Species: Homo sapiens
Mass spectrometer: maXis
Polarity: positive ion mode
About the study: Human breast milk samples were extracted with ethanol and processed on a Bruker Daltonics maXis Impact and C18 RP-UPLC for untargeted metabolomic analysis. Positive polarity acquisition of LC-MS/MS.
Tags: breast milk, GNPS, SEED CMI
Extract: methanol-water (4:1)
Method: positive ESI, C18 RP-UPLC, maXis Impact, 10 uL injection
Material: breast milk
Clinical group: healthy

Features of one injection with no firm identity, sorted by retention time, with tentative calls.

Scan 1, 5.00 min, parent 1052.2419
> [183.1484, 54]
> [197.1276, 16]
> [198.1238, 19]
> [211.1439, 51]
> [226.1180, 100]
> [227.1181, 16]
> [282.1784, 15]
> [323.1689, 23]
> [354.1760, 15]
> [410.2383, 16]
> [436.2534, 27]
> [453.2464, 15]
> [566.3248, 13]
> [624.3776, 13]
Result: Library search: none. Formula: undetermined.

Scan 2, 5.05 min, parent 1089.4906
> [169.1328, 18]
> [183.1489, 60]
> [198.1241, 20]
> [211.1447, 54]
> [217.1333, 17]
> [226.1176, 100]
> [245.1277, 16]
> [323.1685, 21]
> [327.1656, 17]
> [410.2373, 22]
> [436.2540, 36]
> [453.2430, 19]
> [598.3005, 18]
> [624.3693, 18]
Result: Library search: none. Formula: undetermined.

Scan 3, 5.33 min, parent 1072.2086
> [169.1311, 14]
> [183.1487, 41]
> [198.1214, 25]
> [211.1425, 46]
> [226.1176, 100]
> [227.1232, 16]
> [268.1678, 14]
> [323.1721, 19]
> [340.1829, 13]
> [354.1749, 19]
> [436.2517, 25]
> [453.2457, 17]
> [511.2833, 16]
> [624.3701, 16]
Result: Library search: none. Formula: undetermined.

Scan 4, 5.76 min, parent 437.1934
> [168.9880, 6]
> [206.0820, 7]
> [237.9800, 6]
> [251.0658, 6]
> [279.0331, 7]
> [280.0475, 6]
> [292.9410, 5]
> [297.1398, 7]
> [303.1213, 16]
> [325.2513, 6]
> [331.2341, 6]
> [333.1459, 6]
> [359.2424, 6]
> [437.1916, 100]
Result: Tentative composition C24H30NaO6+. This ion alone may not settle the call.

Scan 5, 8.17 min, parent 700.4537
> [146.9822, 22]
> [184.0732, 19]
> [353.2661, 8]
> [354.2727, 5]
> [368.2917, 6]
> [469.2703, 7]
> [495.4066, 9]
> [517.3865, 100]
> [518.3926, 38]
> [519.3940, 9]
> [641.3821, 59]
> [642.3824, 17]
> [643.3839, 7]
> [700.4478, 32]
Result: C35H68NNaO9P+; most likely C35H68NO9P as [M+Na]+. No structure assigned. Likely class: Glycerophospholipids.
Annotated peaks: 146.9822: C2H5NaO4P+ | 353.2661: C19H38NaO4+ | 469.2703: C23H43NaO6P+ | 641.3821: C32H59NaO9P+ (loss of C3H9N) | 700.4478: precursor
